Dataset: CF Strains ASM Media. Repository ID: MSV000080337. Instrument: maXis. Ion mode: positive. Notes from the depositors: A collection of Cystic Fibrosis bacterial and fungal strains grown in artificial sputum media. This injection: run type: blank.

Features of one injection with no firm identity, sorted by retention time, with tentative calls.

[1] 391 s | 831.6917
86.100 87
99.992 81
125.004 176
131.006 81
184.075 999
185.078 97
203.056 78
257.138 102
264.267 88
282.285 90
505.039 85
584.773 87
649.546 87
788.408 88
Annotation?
Tentative composition C47H96N2O7P+.
Annotated peaks: 264.267 = C18H34N+

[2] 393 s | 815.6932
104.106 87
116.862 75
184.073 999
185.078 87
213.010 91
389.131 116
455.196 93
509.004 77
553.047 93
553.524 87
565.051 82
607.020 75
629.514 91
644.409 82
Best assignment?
Probably SM 42:1;O2, C47H95N2O6P, as [M+H]+. A better scan would help confirm this.
Annotated peaks: 104.106 = C5H14NO+; 184.073 = C5H15NO4P+

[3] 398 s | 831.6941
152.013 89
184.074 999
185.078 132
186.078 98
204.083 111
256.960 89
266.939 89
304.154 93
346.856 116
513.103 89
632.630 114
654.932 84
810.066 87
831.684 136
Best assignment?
Tentative composition C47H96N2O7P+.
Annotated peaks: 184.074 = C5H15NO4P+

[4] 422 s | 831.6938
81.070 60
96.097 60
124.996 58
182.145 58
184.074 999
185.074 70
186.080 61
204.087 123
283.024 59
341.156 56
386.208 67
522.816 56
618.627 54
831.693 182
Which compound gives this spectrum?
Tentative composition C47H96N2O7P+.
Annotated peaks: 81.070 = C6H9+; 184.074 = C5H15NO4P+; 386.208 = C19H33NO5P+; 831.693 = precursor

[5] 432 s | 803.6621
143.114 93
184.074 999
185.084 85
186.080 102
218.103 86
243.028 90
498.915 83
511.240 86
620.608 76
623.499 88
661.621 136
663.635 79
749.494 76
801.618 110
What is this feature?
Tentative composition C45H92N2O7P+.
Annotated peaks: 620.608 = C44H78N+; 623.499 = C34H72O7P+

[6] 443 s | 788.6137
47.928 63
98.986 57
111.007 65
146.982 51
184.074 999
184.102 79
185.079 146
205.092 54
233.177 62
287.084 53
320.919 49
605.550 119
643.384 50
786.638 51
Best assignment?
Ion C44H87NO8P+, likely [M+H]+ of C44H86NO8P; structure open.
Annotated peaks: 111.007 = C5H3O3+; 233.177 = C12H25O4+; 605.550 = C39H73O4+

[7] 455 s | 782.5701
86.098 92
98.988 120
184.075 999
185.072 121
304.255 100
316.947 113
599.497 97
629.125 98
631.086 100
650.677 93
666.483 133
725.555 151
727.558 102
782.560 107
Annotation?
Probably PC 36:4, C44H80NO8P, as [M+H]+.
Annotated peaks: 666.483 = C38H69NO6P+; 727.558 = C42H80O7P+ loss of C2HNO

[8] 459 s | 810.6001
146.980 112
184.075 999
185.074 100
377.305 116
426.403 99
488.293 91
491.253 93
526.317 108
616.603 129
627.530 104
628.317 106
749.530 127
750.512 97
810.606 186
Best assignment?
Probably PC 38:4, C46H84NO8P, as [M+H]+.
Annotated peaks: 377.305 = C24H41O3+; 616.603 = C41H78NO2+; 810.606 = precursor

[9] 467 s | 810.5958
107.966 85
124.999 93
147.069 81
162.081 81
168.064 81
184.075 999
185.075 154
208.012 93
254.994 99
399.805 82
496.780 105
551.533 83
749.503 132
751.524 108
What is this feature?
Probably PC 38:4, C46H84NO8P, as [M+H]+.
Annotated peaks: 124.999 = C2H6O4P+; 168.064 = C8H10NO3+; 751.524 = C43H76O8P+ loss of C3H9N

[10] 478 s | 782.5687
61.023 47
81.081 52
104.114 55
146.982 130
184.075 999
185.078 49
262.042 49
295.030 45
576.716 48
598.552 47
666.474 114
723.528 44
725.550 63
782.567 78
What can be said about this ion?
Ion C44H81NO8P+, likely [M+H]+ of C44H80NO8P; structure open. Class: Glycerophospholipids.
Annotated peaks: 723.528 = C42H76O7P+ loss of C2H5NO; 725.550 = C42H78O7P+ loss of C2H3NO; 782.567 = precursor

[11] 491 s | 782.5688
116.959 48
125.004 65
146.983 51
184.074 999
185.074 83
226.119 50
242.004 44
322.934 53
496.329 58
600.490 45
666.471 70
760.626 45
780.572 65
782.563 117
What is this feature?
Ion C44H81NO8P+, likely [M+H]+ of C44H80NO8P; structure open. Class: Glycerophospholipids.
Annotated peaks: 146.983 = C4H4O4P+; 226.119 = C8H21NO4P+; 782.563 = precursor

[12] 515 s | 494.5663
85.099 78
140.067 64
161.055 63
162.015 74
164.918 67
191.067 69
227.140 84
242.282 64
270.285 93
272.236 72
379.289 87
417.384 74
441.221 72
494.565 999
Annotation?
Tentative composition C34H72N+. A better scan would help confirm this.

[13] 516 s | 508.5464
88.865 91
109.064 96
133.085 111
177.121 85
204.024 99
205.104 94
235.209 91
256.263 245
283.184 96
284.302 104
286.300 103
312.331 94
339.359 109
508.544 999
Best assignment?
Tentative composition C34H70NO+.

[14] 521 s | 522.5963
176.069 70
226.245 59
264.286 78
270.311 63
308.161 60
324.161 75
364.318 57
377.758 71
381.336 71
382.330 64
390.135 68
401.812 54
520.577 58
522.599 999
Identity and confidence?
Tentative composition C36H76N+.

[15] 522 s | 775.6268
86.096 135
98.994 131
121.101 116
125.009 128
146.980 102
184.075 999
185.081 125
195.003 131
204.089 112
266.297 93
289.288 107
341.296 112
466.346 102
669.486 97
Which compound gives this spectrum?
Ion C43H88N2O7P+, likely [M+H]+ of C43H87N2O7P; structure open. A better scan would help confirm this.
Annotated peaks: 86.096 = C5H12N+; 121.101 = C9H13+; 289.288 = C21H37+

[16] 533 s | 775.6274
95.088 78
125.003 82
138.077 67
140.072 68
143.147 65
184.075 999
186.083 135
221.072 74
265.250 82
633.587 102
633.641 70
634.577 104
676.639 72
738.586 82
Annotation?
Tentative composition C43H88N2O7P+. A better scan would help confirm this.
Annotated peaks: 138.077 = C4H12NO4+; 634.577 = C40H76NO4+; 676.639 = C40H87NO4P+ loss of C3HNO3

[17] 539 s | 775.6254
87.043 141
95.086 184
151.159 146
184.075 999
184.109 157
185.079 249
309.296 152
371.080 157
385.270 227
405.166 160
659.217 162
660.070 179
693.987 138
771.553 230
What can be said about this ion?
Tentative composition C43H88N2O7P+. A better scan would help confirm this.

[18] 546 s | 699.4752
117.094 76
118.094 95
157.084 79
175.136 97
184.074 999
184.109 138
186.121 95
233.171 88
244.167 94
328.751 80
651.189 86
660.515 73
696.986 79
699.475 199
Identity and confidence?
Tentative composition C37H68N2O8P+.
Annotated peaks: 184.074 = C5H15NO4P+; 184.109 = C6H19NO3P+; 699.475 = precursor

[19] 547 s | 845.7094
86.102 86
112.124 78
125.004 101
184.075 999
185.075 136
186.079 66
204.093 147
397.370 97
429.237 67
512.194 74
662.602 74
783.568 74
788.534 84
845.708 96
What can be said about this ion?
Probably PC O-40:2, C48H94NO7P, as [M+NH4]+.
Annotated peaks: 184.075 = C12H10NO+; 845.708 = precursor

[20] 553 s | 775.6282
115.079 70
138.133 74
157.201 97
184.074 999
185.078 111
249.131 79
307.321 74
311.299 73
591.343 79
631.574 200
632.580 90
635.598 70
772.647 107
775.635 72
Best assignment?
Tentative composition C43H88N2O7P+.

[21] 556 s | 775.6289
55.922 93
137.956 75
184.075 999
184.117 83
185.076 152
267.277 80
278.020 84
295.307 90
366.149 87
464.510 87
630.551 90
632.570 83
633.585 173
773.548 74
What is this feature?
Tentative composition C43H88N2O7P+.

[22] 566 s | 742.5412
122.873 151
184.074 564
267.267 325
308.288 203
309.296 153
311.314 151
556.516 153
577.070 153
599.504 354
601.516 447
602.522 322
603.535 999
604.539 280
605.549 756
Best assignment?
Tentative composition C41H77NO8P+.
Annotated peaks: 184.074 = C5H15NO4P+; 267.267 = C18H35O+; 599.504 = C39H67O4+; 601.516 = C39H69O4+; 602.522 = C35H73NO4P+; 603.535 = C39H71O4+; 605.549 = C39H73O4+

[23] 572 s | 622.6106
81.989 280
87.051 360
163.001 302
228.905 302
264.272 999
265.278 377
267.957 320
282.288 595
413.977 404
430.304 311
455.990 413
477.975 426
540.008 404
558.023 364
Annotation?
Tentative composition C40H80NO3+. A better scan would help confirm this.

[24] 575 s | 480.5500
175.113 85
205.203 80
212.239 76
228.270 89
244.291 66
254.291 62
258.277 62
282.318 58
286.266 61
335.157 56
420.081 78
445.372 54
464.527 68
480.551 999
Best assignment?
Tentative composition C33H70N+.

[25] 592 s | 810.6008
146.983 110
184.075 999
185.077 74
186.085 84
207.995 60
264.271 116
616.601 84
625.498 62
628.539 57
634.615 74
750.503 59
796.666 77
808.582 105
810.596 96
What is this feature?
Probably PC 38:4, C46H84NO8P, as [M+H]+.
Annotated peaks: 146.983 = C4H4O4P+; 616.601 = C41H78NO2+; 625.498 = C37H70O5P+; 628.539 = C37H75NO4P+; 634.615 = C41H80NO3+; 810.596 = precursor

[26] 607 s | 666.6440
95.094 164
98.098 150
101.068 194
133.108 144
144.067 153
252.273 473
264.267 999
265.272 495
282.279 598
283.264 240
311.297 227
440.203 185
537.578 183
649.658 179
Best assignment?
The ion is C42H84NO4+. A better scan would help confirm this.

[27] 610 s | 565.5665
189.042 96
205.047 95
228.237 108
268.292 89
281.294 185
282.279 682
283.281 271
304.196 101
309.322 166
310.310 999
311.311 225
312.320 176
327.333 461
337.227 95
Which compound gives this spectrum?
Tentative composition C36H73N2O2+.
Candidates for C36H72N2O2 [M+H]+, with the chance of each: N-[2-(hexadecanoylamino)ethyl]octadecanamide, CCCCCCCCCCCCCCCCCC(=O)NCCNC(=O)CCCCCCCCCCCCCCC (0.18); N-[4-(hexadecanoylamino)butyl]hexadecanamide, CCCCCCCCCCCCCCCC(=O)NCCCCNC(=O)CCCCCCCCCCCCCCC (0.14); something else (0.68)
Annotated peaks: 281.294 = C18H37N2+; 282.279 = C18H36NO+; 310.310 = C20H40NO+

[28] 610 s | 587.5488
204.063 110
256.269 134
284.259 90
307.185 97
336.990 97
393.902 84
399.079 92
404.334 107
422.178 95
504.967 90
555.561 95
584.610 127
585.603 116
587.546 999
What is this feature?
Tentative composition C36H72N2NaO2+. Another ion of the same compound would help confirm this.

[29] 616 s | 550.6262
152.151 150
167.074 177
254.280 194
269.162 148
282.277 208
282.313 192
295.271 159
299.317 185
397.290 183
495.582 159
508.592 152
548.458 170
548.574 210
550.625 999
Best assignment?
Tentative composition C38H80N+. A better scan would help confirm this. Much of the strong signal is not assigned to this ion.
